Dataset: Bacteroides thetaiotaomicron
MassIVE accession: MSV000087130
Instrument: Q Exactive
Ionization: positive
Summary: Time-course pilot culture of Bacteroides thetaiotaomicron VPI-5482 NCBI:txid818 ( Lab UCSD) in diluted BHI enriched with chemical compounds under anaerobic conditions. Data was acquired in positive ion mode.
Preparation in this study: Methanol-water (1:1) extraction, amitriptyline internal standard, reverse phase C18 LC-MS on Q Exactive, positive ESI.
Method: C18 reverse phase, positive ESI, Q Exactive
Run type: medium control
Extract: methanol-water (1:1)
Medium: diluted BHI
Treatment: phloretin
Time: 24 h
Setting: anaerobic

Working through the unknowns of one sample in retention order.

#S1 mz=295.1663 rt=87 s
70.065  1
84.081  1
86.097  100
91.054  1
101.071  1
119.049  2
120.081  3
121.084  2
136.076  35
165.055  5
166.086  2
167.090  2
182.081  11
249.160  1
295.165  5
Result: Tentatively H-Leu-Tyr-OH, CC(C)CC(N)C(=O)NC(Cc1ccc(O)cc1)C(=O)O or a related isomer (C15H22N2O4, [M+H]+). Class: Carboxylic acids and derivatives.
Candidates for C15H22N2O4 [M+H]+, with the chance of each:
- H-Leu-Tyr-OH, CC(C)CC(N)C(=O)NC(Cc1ccc(O)cc1)C(=O)O (0.65)
- Ile-Tyr, CCC(C)C(N)C(=O)NC(Cc1ccc(O)cc1)C(=O)O (0.11)
- something else (0.24)
Assigned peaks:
- 86.097 = C5H12N+
- 136.076 = C8H10NO+
- 165.055 = C9H9O3+
- 182.081 = C9H12NO3+
- 295.165 = C15H23N2O4+ (precursor)

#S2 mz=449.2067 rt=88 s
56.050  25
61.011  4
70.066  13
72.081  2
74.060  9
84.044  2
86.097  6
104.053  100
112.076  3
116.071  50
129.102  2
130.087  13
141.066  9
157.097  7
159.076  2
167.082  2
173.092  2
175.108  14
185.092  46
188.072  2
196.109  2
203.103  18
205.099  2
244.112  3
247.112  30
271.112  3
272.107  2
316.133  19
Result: Tentatively CSCCC(NC(=O)C(NC(=O)C(N)C(C)O)C(C)O)C(=O)N1CCCC1C(=O)O or a related isomer (C18H32N4O7S, [M+H]+). Class: Carboxylic acids and derivatives.
Candidates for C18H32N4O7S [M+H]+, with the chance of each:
- CSCCC(NC(=O)C(NC(=O)C(N)C(C)O)C(C)O)C(=O)N1CCCC1C(=O)O (0.56)
- something else (0.44)
Assigned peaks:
- 56.050 = C3H6N+
- 61.011 = C2H5S+
- 70.066 = C4H8N+
- 74.060 = C3H8NO+
- 86.097 = C5H12N+
- 104.053 = C4H10NS+
- 116.071 = C5H10NO2+
- 130.087 = C6H12NO2+
- 141.066 = C6H9N2O2+
- 157.097 = C7H13N2O2+
- 175.108 = C7H15N2O3+
- 185.092 = C8H13N2O3+
- 203.103 = C8H15N2O4+
- 247.112 = C10H19N2O3S+
- 316.133 = C13H22N3O4S+

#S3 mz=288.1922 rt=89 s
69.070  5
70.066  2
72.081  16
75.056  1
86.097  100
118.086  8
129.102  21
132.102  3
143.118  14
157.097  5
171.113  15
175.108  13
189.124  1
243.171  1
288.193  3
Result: Tentatively Ile-Gly-Val, CCC(C)C(N)C(=O)NCC(=O)NC(C(=O)O)C(C)C or a related isomer (C13H25N3O4, [M+H]+). Class: Polypeptides.
Candidates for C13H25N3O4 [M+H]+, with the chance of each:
- Ile-Gly-Val, CCC(C)C(N)C(=O)NCC(=O)NC(C(=O)O)C(C)C (0.57)
- Leu-Gly-Val, CC(C)CC(N)C(=O)NCC(=O)NC(C(=O)O)C(C)C (0.06)
- something else (0.37)
Assigned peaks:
- 69.070 = C5H9+
- 72.081 = C4H10N+
- 86.097 = C5H12N+
- 118.086 = C5H12NO2+
- 129.102 = C6H13N2O+
- 143.118 = C7H15N2O+
- 157.097 = C7H13N2O2+
- 171.113 = C8H15N2O2+
- 175.108 = C7H15N2O3+
- 288.193 = C13H26N3O4+ (precursor)

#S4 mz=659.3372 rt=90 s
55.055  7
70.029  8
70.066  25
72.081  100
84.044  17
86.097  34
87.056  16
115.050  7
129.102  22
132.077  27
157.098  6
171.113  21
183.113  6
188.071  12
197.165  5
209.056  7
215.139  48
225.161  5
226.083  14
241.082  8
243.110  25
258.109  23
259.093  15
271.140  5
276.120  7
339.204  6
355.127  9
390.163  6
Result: Tentative composition C27H47N8O11+.
Assigned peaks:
- 55.055 = C4H7+
- 70.029 = C3H4NO+
- 70.066 = C4H8N+
- 72.081 = C4H10N+
- 84.044 = C4H6NO+
- 86.097 = C5H12N+
- 87.056 = C3H7N2O+
- 115.050 = C4H7N2O2+
- 129.102 = C6H13N2O+
- 132.077 = C4H10N3O2+
- 157.098 = C7H13N2O2+
- 171.113 = C8H15N2O2+
- 183.113 = C9H15N2O2+
- 188.071 = C11H10NO2+
- 197.165 = C11H21N2O+
- 209.056 = C9H9N2O4+
- 215.139 = C10H19N2O3+
- 225.161 = C12H21N2O2+
- 241.082 = C10H13N2O5+
- 258.109 = C10H16N3O5+
- 259.093 = C10H15N2O6+
- 271.140 = C11H19N4O4+
- 276.120 = C10H18N3O6+
- 355.127 = C15H15N8O3+
- 390.163 = C14H24N5O8+

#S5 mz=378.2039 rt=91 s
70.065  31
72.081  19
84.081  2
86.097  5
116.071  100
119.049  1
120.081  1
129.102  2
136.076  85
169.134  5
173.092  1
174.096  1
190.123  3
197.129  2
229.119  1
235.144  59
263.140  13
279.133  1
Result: Tentatively Tyr-Val-Pro, CC(C)C(NC(=O)C(N)Cc1ccc(O)cc1)C(=O)N1CCCC1C(=O)O or a related isomer (C19H27N3O5, [M+H]+). Class: Carboxylic acids and derivatives.
Candidates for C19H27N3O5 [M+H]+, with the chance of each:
- Val-Tyr-Pro, CC(C)C(N)C(=O)NC(Cc1ccc(O)cc1)C(=O)N1CCCC1C(=O)O (0.27)
- Tyr-Val-Pro, CC(C)C(NC(=O)C(N)Cc1ccc(O)cc1)C(=O)N1CCCC1C(=O)O (0.20)
- something else (0.53)
Assigned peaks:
- 70.065 = C4H8N+
- 72.081 = C4H10N+
- 86.097 = C5H12N+
- 116.071 = C5H10NO2+
- 136.076 = C8H10NO+
- 169.134 = C9H17N2O+
- 235.144 = C13H19N2O2+
- 263.140 = C14H19N2O3+

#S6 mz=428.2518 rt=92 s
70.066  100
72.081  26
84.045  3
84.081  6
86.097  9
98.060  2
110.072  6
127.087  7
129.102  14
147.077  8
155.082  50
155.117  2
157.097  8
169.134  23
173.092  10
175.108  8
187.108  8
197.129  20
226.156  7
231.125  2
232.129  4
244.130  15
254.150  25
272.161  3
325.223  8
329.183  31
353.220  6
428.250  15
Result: Tentatively CC(C)C(N)C(=O)N1CCCC1C(=O)NCC(=O)NC(C(=O)NCC(=O)O)C(C)C or a related isomer (C19H33N5O6, [M+H]+). Class: Polypeptides. A better scan would help confirm this.
Candidates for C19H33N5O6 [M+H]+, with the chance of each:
- CC(C)C(N)C(=O)N1CCCC1C(=O)NCC(=O)NC(C(=O)NCC(=O)O)C(C)C (0.51)
- something else (0.49)
Assigned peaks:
- 70.066 = C4H8N+
- 72.081 = C4H10N+
- 84.081 = C5H10N+
- 86.097 = C5H12N+
- 110.072 = C5H8N3+
- 127.087 = C6H11N2O+
- 129.102 = C6H13N2O+
- 147.077 = C5H11N2O3+
- 155.082 = C7H11N2O2+
- 157.097 = C7H13N2O2+
- 169.134 = C9H17N2O+
- 173.092 = C7H13N2O3+
- 175.108 = C7H15N2O3+
- 187.108 = C8H15N2O3+
- 197.129 = C10H17N2O2+
- 226.156 = C11H20N3O2+
- 244.130 = C10H18N3O4+
- 254.150 = C12H20N3O3+
- 325.223 = C16H29N4O3+
- 329.183 = C14H25N4O5+ (loss of C5H9NO)
- 428.250 = C19H34N5O6+ (precursor)

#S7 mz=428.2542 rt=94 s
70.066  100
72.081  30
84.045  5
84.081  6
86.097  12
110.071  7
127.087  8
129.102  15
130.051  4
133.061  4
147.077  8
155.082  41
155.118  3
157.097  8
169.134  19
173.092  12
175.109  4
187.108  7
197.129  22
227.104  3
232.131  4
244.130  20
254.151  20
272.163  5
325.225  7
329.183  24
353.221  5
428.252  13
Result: Fragments with one fitting formula: 173.092 C7H13N2O3+, 169.134 C9H17N2O+, 157.097 C7H13N2O2+, 155.082 C7H11N2O2+, 147.077 C5H11N2O3+, 129.102 C6H13N2O+, 127.087 C6H11N2O+, 110.071 C5H8N3+, 86.097 C5H12N+, 84.081 C5H10N+, 84.045 C4H6NO+, 72.081 C4H10N+, 70.066 C4H8N+. Possible markers: 70.066 (proline immonium). No confident formula. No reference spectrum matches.

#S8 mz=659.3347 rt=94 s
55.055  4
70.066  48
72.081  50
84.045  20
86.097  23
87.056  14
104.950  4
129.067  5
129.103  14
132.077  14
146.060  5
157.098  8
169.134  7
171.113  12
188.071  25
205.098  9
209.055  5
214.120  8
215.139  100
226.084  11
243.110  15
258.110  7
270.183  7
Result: Tentative composition C27H47N8O11+. A better scan would help confirm this.
Assigned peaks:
- 55.055 = C4H7+
- 70.066 = C4H8N+
- 72.081 = C4H10N+
- 84.045 = C4H6NO+
- 86.097 = C5H12N+
- 87.056 = C3H7N2O+
- 129.067 = C5H9N2O2+
- 129.103 = C6H13N2O+
- 132.077 = C4H10N3O2+
- 146.060 = C9H8NO+
- 157.098 = C7H13N2O2+
- 169.134 = C9H17N2O+
- 171.113 = C8H15N2O2+
- 188.071 = C11H10NO2+
- 205.098 = C11H13N2O2+
- 209.055 = C9H9N2O4+
- 215.139 = C10H19N2O3+
- 258.110 = C11H12N7O+
